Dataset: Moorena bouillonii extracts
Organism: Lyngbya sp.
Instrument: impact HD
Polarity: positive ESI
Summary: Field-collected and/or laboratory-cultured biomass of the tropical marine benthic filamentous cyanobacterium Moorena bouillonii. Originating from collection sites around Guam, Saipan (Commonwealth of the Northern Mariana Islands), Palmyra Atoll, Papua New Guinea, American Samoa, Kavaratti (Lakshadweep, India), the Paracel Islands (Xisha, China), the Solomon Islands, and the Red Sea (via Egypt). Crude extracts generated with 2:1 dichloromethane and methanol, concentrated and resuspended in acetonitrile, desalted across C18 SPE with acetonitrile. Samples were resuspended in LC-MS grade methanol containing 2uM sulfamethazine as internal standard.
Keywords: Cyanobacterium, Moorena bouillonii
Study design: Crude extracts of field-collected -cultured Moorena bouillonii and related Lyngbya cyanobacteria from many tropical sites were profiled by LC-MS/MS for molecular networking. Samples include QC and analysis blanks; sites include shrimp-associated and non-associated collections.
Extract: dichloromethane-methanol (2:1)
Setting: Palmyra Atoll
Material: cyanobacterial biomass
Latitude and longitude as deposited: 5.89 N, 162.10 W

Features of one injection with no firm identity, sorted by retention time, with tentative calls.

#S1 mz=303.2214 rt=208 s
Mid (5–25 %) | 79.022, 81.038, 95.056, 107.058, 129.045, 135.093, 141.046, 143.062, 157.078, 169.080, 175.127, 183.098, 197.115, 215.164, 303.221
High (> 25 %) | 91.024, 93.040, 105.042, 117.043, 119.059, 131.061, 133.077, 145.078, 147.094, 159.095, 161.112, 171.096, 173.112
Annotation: Formula: undetermined. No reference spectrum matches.

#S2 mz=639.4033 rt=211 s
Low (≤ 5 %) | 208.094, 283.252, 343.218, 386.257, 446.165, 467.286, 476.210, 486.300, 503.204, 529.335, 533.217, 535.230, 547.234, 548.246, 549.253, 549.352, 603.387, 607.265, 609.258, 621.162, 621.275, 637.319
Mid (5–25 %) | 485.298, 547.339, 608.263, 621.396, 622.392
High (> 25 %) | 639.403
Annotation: Ion formula C40H56NaO5+; adduct and structure open. A better scan would help confirm this.

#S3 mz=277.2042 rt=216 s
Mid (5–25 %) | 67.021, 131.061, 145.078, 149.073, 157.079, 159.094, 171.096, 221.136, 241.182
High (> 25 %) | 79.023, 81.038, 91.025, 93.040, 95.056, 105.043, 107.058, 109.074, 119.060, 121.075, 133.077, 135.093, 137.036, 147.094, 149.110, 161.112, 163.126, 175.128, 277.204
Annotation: Mass differences fit 2 H2O to 241.182. Fragments with one fitting formula: 131.061 C8H7N2+. Formula: undetermined. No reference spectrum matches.

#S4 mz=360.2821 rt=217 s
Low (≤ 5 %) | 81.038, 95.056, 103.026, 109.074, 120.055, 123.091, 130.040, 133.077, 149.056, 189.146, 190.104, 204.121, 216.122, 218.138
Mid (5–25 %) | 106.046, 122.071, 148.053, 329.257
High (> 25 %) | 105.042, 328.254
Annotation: Mass differences fit CH4O to 328.254. Fragments with one fitting formula: 122.071 C6H8N3+. Formula: undetermined. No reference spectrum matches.

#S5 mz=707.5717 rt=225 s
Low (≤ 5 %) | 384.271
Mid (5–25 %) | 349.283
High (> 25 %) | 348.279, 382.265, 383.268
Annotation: Formula candidates: C38H80N2O7P+ (score 0.22, explains 93%). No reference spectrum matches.

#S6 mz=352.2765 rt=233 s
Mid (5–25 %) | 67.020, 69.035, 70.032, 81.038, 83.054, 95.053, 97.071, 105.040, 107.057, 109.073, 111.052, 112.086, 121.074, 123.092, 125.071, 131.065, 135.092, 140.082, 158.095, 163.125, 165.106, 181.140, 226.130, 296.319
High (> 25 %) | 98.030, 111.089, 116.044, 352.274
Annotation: Fragments with one fitting formula: 125.071 C6H9N2O+, 123.092 C7H11N2+. Formula: undetermined. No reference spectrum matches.

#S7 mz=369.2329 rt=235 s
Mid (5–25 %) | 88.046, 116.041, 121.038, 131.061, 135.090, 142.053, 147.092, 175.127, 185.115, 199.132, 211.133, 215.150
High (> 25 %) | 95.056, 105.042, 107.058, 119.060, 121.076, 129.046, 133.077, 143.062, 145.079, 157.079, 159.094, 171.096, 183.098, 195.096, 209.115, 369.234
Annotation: Fragments with one fitting formula: 147.092 C9H11N2+, 131.061 C8H7N2+, 121.076 C7H9N2+. Formula: undetermined. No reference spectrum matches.

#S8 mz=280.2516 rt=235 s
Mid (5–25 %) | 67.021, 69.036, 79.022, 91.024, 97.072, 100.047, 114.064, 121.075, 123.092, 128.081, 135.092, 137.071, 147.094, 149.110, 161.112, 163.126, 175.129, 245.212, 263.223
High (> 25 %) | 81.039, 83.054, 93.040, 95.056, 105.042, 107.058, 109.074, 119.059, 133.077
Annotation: Fragments with one fitting formula: 135.092 C8H11N2+, 123.092 C7H11N2+. Formula: undetermined. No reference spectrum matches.

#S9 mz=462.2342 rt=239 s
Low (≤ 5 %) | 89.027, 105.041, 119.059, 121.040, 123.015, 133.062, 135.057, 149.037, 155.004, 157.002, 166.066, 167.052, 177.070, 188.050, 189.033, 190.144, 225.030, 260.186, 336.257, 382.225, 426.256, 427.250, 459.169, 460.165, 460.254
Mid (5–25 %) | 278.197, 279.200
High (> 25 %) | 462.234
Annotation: Mass differences fit HCl to 426.256. Fragments with one fitting formula: 166.066 C12H8N+. Formula: undetermined. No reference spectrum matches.

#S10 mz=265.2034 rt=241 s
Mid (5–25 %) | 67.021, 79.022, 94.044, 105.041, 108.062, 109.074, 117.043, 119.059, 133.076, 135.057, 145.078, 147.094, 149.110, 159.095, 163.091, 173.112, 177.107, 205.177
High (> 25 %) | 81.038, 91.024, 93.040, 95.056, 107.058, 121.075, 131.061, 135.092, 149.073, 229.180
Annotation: Fragments with one fitting formula: 133.076 C8H9N2+. Formula: undetermined. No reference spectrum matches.

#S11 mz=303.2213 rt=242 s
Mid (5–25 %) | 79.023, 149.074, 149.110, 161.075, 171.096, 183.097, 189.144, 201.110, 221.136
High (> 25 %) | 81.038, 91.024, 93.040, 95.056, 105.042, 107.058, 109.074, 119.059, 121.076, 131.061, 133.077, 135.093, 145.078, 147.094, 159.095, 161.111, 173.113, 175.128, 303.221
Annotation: Formula: undetermined. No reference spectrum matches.

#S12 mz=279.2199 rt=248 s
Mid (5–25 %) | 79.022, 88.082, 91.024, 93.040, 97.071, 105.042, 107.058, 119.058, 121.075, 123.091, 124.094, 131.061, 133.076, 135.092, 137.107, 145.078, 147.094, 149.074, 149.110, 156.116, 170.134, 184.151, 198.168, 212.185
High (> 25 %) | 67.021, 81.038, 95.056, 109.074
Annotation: Fragments with one fitting formula: 135.092 C8H11N2+, 133.076 C8H9N2+. Formula: undetermined. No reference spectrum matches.

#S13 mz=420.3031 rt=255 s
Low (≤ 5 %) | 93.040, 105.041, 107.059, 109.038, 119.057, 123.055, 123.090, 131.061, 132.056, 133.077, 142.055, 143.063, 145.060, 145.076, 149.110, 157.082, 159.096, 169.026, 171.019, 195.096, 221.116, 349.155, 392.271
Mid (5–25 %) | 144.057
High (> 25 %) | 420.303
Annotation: Fragments with one fitting formula: 145.076 C9H9N2+, 133.077 C8H9N2+, 132.056 C7H6N3+, 131.061 C8H7N2+. Formula: undetermined. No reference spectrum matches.

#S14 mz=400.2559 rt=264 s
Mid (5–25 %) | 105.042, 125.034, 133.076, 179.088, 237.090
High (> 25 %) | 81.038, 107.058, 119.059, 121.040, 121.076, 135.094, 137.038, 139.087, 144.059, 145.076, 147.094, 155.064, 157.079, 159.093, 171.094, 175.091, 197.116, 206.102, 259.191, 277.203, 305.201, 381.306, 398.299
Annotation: Fragments with one fitting formula: 145.076 C9H9N2+, 139.087 C7H11N2O+, 133.076 C8H9N2+, 121.076 C7H9N2+. Formula: undetermined. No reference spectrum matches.

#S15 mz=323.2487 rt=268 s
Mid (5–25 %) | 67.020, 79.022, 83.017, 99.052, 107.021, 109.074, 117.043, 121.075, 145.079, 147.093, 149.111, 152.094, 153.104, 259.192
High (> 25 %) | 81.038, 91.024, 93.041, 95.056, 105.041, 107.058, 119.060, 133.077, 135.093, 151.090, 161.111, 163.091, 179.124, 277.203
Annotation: Fragments with one fitting formula: 121.075 C7H9N2+. Formula: undetermined. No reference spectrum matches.

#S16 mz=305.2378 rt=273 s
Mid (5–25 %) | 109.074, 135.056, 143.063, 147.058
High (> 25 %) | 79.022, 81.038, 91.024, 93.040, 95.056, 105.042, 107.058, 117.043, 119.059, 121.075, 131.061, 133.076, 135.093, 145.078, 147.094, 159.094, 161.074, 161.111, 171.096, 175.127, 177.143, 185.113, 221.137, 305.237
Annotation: Formula: undetermined. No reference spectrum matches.

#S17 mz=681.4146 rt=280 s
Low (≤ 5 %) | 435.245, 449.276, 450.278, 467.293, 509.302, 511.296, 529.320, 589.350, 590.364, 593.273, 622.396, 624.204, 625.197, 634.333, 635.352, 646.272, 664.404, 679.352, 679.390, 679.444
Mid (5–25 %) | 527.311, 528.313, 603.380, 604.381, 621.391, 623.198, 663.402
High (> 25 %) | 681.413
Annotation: Ion formula C42H58NaO6+; adduct and structure open. A better scan would help confirm this.

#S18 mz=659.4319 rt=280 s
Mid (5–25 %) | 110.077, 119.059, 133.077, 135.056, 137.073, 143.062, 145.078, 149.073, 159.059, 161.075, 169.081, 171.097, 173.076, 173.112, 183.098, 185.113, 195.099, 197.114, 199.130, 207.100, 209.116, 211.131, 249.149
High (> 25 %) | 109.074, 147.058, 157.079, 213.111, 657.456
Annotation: Best ion formula, uncertain: C42H59O6+. Another ion of the same compound would help confirm this. Some main peaks are unassigned, so the spectrum may be mixed.

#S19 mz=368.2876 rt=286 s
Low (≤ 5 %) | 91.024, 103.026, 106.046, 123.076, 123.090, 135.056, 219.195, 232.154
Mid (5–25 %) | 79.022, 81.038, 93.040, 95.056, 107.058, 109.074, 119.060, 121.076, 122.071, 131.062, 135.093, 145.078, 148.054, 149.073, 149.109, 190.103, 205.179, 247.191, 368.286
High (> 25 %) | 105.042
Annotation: Fragments with one fitting formula: 122.071 C6H8N3+, 121.076 C7H9N2+, 119.060 C7H7N2+. Formula: undetermined. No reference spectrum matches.
